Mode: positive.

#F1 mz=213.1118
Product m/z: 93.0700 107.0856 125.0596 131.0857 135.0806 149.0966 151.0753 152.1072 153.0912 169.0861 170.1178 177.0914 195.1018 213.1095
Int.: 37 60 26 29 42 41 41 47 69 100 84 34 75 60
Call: Neutral losses: H2O to 195.1018, 2 H2O to 177.0914, C2H4O2 to 153.0912, CH2O2 + H2O to 149.0966. Fragments with one fitting formula: 152.1072 C9H14NO+, 149.0966 C10H13O+, 135.0806 C9H11O+, 125.0596 C7H9O2+, 107.0856 C8H11+, 93.0700 C7H9+. RT 1.2 min.

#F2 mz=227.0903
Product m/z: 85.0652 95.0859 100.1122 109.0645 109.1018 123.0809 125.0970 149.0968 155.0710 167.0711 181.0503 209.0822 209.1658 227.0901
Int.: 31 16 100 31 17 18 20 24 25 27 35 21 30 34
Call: Ion formula probably C9H16NaO5+. Another ion of the same compound would help confirm this. (p = 0.58). RT 1.3 min.
Peak assignments: 85.0652 C5H9O+; 95.0859 C7H11+; 109.0645 C7H9O+; 109.1018 C8H13+; 125.0970 C8H13O+; 155.0710 C8H11O3+ (CH5NaO2 lost); 167.0711 C9H11O3+ (H5NaO2 lost); 227.0901 precursor

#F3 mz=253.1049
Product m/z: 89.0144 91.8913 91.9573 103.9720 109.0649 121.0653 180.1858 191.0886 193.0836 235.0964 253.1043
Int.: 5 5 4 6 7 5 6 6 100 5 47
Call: C11H18NaO5+; most likely C11H18O5 as [M+Na]+. No structure assigned. A better scan would help confirm this. (p = 0.92). RT 1.3 min.
Peak assignments: 109.0649 C7H9O+; 121.0653 C8H9O+; 193.0836 C9H14NaO3+ (C2H4O2 lost); 253.1043 precursor

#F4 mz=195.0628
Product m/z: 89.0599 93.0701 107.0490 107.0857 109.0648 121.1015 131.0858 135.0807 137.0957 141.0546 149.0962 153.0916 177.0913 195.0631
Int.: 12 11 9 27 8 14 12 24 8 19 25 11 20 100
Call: Ion formula probably C8H12NaO4+. RT 1.3 min.

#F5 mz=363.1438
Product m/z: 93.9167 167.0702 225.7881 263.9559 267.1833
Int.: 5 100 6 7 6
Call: Ion formula probably C19H23O7+. (p = 0.89). RT 1.3 min.
Peak assignments: 167.0702 C9H11O3+

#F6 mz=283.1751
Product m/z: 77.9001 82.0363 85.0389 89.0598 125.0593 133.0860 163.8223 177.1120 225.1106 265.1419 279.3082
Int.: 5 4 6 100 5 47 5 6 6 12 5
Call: [M+H]+ of C12H26O7; best candidate, uncertain: Hexaethylene glycol, OCCOCCOCCOCCOCCOCCO. Likely class: Organooxygen compounds. (p = 0.61). RT 1.5 min.
Candidates for C12H26O7 [M+H]+, with the chance of each: Hexaethylene glycol, OCCOCCOCCOCCOCCOCCO: 61%; not listed: 39%
Peak assignments: 89.0598 C4H9O2+; 125.0593 C7H9O2+; 133.0860 C6H13O3+; 177.1120 C8H17O4+

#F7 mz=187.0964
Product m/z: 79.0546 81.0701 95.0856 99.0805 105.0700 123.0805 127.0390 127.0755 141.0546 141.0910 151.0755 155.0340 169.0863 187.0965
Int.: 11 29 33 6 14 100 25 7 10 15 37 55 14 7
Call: C9H15O4+; most likely C9H14O4 as [M+H]+. No structure assigned. (p = 0.88). RT 1.5 min.
Peak assignments: 79.0546 C6H7+; 81.0701 C6H9+; 95.0856 C7H11+ (C2H4O4 lost); 99.0805 C6H11O+ (C3H4O3 lost); 105.0700 C8H9+ (CH6O4 lost); 127.0390 C6H7O3+ (C3H8O lost); 127.0755 C7H11O2+ (C2H4O2 lost); 141.0546 C7H9O3+ (C2H6O lost); 141.0910 C8H13O2+ (CH2O2 lost); 151.0755 C9H11O2+ (2 H2O lost); 169.0863 C9H13O3+ (H2O lost); 187.0965 precursor

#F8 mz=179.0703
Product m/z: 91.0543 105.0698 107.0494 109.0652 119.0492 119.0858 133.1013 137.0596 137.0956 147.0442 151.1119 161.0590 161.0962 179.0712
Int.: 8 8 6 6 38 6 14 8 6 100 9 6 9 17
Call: Tentatively Methyl 4-hydroxycinnamate, COC(=O)C=Cc1ccc(O)cc1 or a related isomer (C10H10O3, [M+H]+). (p = 0.53). RT 1.6 min.
Candidates for C10H10O3 [M+H]+, with the chance of each: Methyl 4-hydroxycinnamate, COC(=O)C=Cc1ccc(O)cc1: 39%; Coniferyl aldehyde, COc1cc(C=CC=O)ccc1O: 7%; not listed: 54%
Peak assignments: 91.0543 C7H7+ (C3H4O3 lost); 105.0698 C8H9+ (C2H2O3 lost); 107.0494 C7H7O+ (C3H4O2 lost); 109.0652 C7H9O+ (C3H2O2 lost); 119.0492 C8H7O+ (C2H4O2 lost); 137.0596 C8H9O2+ (C2H2O lost); 147.0442 C9H7O2+ (CH4O lost); 161.0590 C10H9O2+ (H2O lost); 179.0712 precursor

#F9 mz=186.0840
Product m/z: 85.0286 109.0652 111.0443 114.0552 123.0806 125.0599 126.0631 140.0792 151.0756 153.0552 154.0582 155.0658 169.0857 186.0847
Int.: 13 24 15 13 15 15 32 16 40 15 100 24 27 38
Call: Ion formula C9H13O4+; adduct and structure open. What was isolated is the M+1 isotope of that ion. RT 1.6 min.

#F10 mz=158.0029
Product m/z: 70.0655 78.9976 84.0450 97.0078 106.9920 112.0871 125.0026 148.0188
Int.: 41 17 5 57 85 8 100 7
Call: No confident match or formula. RT 1.6 min.

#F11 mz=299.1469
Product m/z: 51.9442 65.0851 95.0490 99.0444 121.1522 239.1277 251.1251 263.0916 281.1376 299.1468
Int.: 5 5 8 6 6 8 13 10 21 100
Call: Ion formula probably C13H24NaO6+. RT 1.7 min.

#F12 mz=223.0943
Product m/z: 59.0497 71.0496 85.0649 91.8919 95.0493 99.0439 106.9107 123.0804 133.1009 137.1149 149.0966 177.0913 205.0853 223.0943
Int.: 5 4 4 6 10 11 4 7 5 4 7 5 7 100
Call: C10H16NaO4+; most likely C10H16O4 as [M+Na]+. No structure assigned. A better scan would help confirm this. (p = 0.72). RT 1.8 min.
Peak assignments: 59.0497 C3H7O+; 71.0496 C4H7O+; 85.0649 C5H9O+; 95.0493 C6H7O+; 99.0439 C5H7O2+; 149.0966 C10H13O+ (H3NaO3 lost); 223.0943 precursor

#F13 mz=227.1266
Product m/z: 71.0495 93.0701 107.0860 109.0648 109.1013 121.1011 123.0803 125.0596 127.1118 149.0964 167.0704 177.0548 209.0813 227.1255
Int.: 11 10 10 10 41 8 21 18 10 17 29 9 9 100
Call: Fragments with one fitting formula: 149.0964 C10H13O+, 127.1118 C8H15O+, 125.0596 C7H9O2+, 121.1011 C9H13+, 109.1013 C8H13+, 109.0648 C7H9O+, 107.0860 C8H11+, 93.0701 C7H9+, 71.0495 C4H7O+. RT 1.8 min.

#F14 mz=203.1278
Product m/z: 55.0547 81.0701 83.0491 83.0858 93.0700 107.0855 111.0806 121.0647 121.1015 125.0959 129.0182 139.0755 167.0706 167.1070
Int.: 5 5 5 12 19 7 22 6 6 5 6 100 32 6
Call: Tentatively Sebacic acid, O=C(O)CCCCCCCCC(=O)O or a related isomer (C10H18O4, [M+H]+). (p = 0.53). RT 1.8 min.
Candidates for C10H18O4 [M+H]+, with the chance of each: Sebacic acid, O=C(O)CCCCCCCCC(=O)O: 44%; not listed: 56%
Peak assignments: 55.0547 C4H7+; 81.0701 C6H9+; 83.0491 C5H7O+; 83.0858 C6H11+; 93.0700 C7H9+; 107.0855 C8H11+ (C2H8O4 lost); 111.0806 C7H11O+ (C3H8O3 lost); 121.0647 C8H9O+ (C2H10O3 lost); 121.1015 C9H13+ (CH6O4 lost); 125.0959 C8H13O+ (C2H6O3 lost); 139.0755 C8H11O2+ (C2H8O2 lost); 167.1070 C10H15O2+ (2 H2O lost)

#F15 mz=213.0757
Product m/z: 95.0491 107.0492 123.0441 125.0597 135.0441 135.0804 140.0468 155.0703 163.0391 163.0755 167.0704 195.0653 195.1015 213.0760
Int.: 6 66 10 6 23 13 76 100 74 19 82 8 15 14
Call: [M+H]+ of C10H12O5; best candidate, uncertain: Danielone, COc1cc(C(=O)CO)cc(OC)c1O. (p = 0.67). RT 2.0 min.
Candidates for C10H12O5 [M+H]+, with the chance of each: Danielone, COc1cc(C(=O)CO)cc(OC)c1O: 67%; not listed: 33%
Peak assignments: 95.0491 C6H7O+; 107.0492 C7H7O+; 123.0441 C7H7O2+ (C3H6O3 lost); 125.0597 C7H9O2+ (C3H4O3 lost); 135.0441 C8H7O2+ (C2H6O3 lost); 135.0804 C9H11O+ (CH2O4 lost); 140.0468 C7H8O3+•; 155.0703 C8H11O3+ (C2H2O2 lost); 163.0391 C9H7O3+ (CH6O2 lost); 167.0704 C9H11O3+ (CH2O2 lost); 195.0653 C10H11O4+ (H2O lost); 213.0760 precursor

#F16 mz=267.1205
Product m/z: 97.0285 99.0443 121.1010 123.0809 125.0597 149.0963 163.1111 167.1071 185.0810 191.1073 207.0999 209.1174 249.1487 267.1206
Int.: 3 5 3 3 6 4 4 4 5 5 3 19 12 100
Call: Ion formula probably C12H20NaO5+. A better scan would help confirm this. (p = 0.69). RT 2.0 min.
Peak assignments: 97.0285 C5H5O2+; 99.0443 C5H7O2+; 121.1010 C9H13+; 125.0597 C7H9O2+; 149.0963 C10H13O+; 163.1111 C11H15O+; 167.1071 C10H15O2+; 185.0810 C9H13O4+ (C3H7NaO lost); 191.1073 C12H15O2+ (H5NaO3 lost); 207.0999 C10H16NaO3+ (C2H4O2 lost); 209.1174 C12H17O3+ (H3NaO2 lost); 267.1206 precursor

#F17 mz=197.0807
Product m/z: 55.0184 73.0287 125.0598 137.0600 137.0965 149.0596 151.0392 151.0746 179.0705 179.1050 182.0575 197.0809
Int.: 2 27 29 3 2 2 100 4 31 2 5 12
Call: [M+H]+ of C10H12O4; best candidate, uncertain: beta-Hydroxypropiovanillone, COc1cc(C(=O)CCO)ccc1O. Likely class: Organooxygen compounds. (p = 0.57). RT 2.0 min.
Candidates for C10H12O4 [M+H]+, with the chance of each: beta-Hydroxypropiovanillone, COc1cc(C(=O)CCO)ccc1O: 57%; 3-hydroxy-1-(3-hydroxy-4-methoxyphenyl)propan-1-one, COc1ccc(C(=O)CCO)cc1O: 3%; not listed: 40%
Peak assignments: 73.0287 C3H5O2+; 125.0598 C7H9O2+ (C3H4O2 lost); 151.0392 C8H7O3+ (C2H6O lost); 151.0746 C9H11O2+ (CH2O2 lost); 179.0705 C10H11O3+ (H2O lost); 197.0809 precursor

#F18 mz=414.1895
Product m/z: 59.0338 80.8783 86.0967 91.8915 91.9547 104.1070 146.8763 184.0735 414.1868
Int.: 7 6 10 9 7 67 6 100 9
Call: A weak lead: LPC 8:1;O2, C16H32NO9P, [M+H]+. (p = 0.66). RT 2.1 min.
Peak assignments: 86.0967 C5H12N+; 104.1070 C5H14NO+; 184.0735 C5H15NO4P+; 414.1868 precursor

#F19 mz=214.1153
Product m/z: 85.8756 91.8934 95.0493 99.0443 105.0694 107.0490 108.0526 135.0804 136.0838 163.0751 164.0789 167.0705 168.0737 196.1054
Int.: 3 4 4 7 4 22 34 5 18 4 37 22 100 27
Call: Ion formula C11H17O4+; adduct and structure open. What was isolated is the M+1 isotope of that ion. RT 2.1 min.

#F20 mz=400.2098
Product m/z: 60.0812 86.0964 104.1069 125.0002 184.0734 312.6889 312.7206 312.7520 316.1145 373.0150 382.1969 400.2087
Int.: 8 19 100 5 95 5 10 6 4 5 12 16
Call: A weak lead: LPC 8:0;O, C16H34NO8P, [M+H]+. (p = 0.61). RT 2.2 min.
Peak assignments: 60.0812 C3H10N+; 86.0964 C5H12N+; 104.1069 C5H14NO+; 125.0002 C2H6O4P+; 184.0734 C5H15NO4P+; 316.1145 C10H23NO8P+ (C6H12 lost); 400.2087 precursor

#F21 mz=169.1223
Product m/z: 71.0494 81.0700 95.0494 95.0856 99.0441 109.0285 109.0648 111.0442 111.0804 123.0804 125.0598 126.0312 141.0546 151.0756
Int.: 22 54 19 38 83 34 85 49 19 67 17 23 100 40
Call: C10H17O2+; most likely C10H16O2 as [M+H]+. No structure assigned. (p = 0.92). RT 2.2 min.
Peak assignments: 71.0494 C4H7O+ (C6H10O lost); 81.0700 C6H9+ (C4H8O2 lost); 95.0494 C6H7O+ (C4H10O lost); 95.0856 C7H11+ (C3H6O2 lost); 99.0441 C5H7O2+ (C5H10 lost); 109.0648 C7H9O+ (C3H8O lost); 111.0442 C6H7O2+ (C4H10 lost); 111.0804 C7H11O+ (C3H6O lost); 125.0598 C7H9O2+ (C3H8 lost)

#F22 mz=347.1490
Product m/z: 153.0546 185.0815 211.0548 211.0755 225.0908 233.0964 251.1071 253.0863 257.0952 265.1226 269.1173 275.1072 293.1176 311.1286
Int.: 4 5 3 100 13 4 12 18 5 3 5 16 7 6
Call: Tentatively Oc1ccc2cc1-c1cc(ccc1O)CC(O)C(O)CC(O)C(O)C2 or a related isomer (C19H22O6, [M+H]+). (p = 0.50). RT 2.2 min.
Candidates for C19H22O6 [M+H]+, with the chance of each: Oc1ccc2cc1-c1cc(ccc1O)CC(O)C(O)CC(O)C(O)C2: 35%; Oc1ccc2cc1-c1cc(ccc1O)CC(O)C(O)C(O)CC(O)C2: 11%; not listed: 54%
Peak assignments: 185.0815 C9H13O4+; 211.0755 C14H11O2+; 225.0908 C15H13O2+; 233.0964 C17H13O+; 251.1071 C17H15O2+ (C2H8O4 lost); 253.0863 C16H13O3+ (C3H10O3 lost); 257.0952 C19H13O+ (H10O5 lost); 269.1173 C17H17O3+ (C2H6O3 lost); 275.1072 C19H15O2+ (H8O4 lost); 293.1176 C19H17O3+ (3 H2O lost); 311.1286 C19H19O4+ (2 H2O lost)

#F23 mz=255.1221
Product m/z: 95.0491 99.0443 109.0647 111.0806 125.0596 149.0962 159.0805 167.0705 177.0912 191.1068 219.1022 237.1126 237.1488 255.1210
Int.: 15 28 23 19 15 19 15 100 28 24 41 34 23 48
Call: C13H19O5+; most likely C13H18O5 as [M+H]+. No structure assigned. A better scan would help confirm this. (p = 0.77). RT 2.2 min.
Peak assignments: 95.0491 C6H7O+; 99.0443 C5H7O2+; 109.0647 C7H9O+; 111.0806 C7H11O+; 125.0596 C7H9O2+; 149.0962 C10H13O+; 159.0805 C11H11O+ (C2H8O4 lost); 167.0705 C9H11O3+ (C4H8O2 lost); 177.0912 C11H13O2+ (C2H6O3 lost); 191.1068 C12H15O2+ (CH2O2 + H2O lost); 219.1022 C13H15O3+ (2 H2O lost); 237.1126 C13H17O4+ (H2O lost); 255.1210 precursor

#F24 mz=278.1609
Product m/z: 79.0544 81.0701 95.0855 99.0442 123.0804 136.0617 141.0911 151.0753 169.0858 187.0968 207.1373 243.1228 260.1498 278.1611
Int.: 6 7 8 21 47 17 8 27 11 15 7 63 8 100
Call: C12H24NO6+; most likely C12H20O6 as [M+NH4]+. No structure assigned. A better scan would help confirm this. (p = 0.77). RT 2.3 min.
Peak assignments: 79.0544 C6H7+; 81.0701 C6H9+; 95.0855 C7H11+; 99.0442 C5H7O2+; 141.0911 C8H13O2+; 151.0753 C9H11O2+; 169.0858 C9H13O3+; 187.0968 C9H15O4+ (C3H9NO2 lost); 243.1228 C12H19O5+ (H2O + NH3 lost); 260.1498 C12H22NO5+ (H2O lost); 278.1611 precursor

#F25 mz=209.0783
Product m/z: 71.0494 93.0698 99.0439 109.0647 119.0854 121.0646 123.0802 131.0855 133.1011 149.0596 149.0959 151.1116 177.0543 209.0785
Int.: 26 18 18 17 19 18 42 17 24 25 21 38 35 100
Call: C9H14NaO4+; most likely C9H14O4 as [M+Na]+. No structure assigned. Another ion of the same compound would help confirm this. (p = 0.79). RT 2.3 min.
Peak assignments: 71.0494 C4H7O+; 93.0698 C7H9+; 99.0439 C5H7O2+; 109.0647 C7H9O+; 121.0646 C8H9O+ (CH5NaO3 lost); 149.0596 C9H9O2+ (H5NaO2 lost); 209.0785 precursor

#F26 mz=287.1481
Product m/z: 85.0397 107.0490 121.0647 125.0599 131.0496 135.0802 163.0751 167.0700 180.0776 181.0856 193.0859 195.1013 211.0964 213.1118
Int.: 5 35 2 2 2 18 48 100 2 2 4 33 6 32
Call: [M+H]+ of C14H22O6; best candidate, uncertain: COc1cc(CCCO)cc(OC)c1OC(CO)CO. Likely class: Benzene and substituted derivatives. (p = 0.68). RT 2.3 min.
Candidates for C14H22O6 [M+H]+, with the chance of each: COc1cc(CCCO)cc(OC)c1OC(CO)CO: 68%; not listed: 32%
Peak assignments: 107.0490 C7H7O+; 135.0802 C9H11O+; 167.0700 C9H11O3+; 195.1013 C11H15O3+ (C3H8O3 lost); 211.0964 C11H15O4+ (C3H8O2 lost); 213.1118 C11H17O4+ (C3H6O2 lost)

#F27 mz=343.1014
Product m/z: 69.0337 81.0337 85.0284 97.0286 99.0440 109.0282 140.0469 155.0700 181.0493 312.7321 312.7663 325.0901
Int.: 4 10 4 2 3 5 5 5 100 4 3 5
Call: Tentatively COc1cc(C(=O)OCC2OC(O)C(O)C(O)C2O)cc(OC)c1O or a related isomer (C15H20O10, [M+H-H2O]+). Likely class: Tannins. (p = 0.58). RT 2.4 min.
Candidates for C15H20O10 [M+H-H2O]+, with the chance of each: COc1cc(C(=O)OCC2OC(O)C(O)C(O)C2O)cc(OC)c1O: 58%; Benzoic acid + 1O, 2MeO, O-Hex, COc1cc(C(=O)OC2OC(CO)C(O)C(O)C2O)cc(OC)c1O: 5%; not listed: 37%
Peak assignments: 81.0337 C5H5O+; 85.0284 C4H5O2+; 109.0282 C6H5O2+; 155.0700 C8H11O3+; 181.0493 C9H9O4+

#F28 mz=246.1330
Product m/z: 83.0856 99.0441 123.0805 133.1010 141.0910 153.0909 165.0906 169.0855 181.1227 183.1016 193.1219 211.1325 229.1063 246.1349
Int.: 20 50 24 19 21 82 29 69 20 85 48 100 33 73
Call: C11H20NO5+; most likely C11H16O5 as [M+NH4]+. No structure assigned. (p = 0.81). RT 2.4 min.
Peak assignments: 83.0856 C6H11+; 99.0441 C5H7O2+; 133.1010 C10H13+; 141.0910 C8H13O2+; 153.0909 C9H13O2+ (C2H7NO3 lost); 165.0906 C10H13O2+ (CH7NO3 lost); 169.0855 C9H13O3+ (C2H7NO2 lost); 183.1016 C10H15O3+ (CH5NO2 lost); 229.1063 C11H17O5+ (NH3 lost); 246.1349 precursor

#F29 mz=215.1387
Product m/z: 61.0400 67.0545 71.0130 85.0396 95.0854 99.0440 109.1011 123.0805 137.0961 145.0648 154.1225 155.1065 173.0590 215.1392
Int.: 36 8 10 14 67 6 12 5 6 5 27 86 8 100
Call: [M+H]+ of C10H18N2O3; best candidate, uncertain: Dethiobiotin, CC1NC(=O)NC1CCCCCC(=O)O. (p = 0.59). RT 2.4 min.
Candidates for C10H18N2O3 [M+H]+, with the chance of each: Dethiobiotin, CC1NC(=O)NC1CCCCCC(=O)O: 59%; not listed: 41%
Peak assignments: 67.0545 C5H7+; 71.0130 C3H3O2+; 85.0396 C3H5N2O+; 95.0854 C7H11+; 99.0440 C5H7O2+; 109.1011 C8H13+; 137.0961 C9H13O+ (CH6N2O2 lost); 154.1225 C9H16NO+ (CH3NO2 lost); 155.1065 C9H15O2+ (CH4N2O lost); 215.1392 precursor

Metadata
Species: Homo sapiens
Instrument: Q Exactive
Sample: material: skin swab
Dataset: Pharm vs Control Skin study
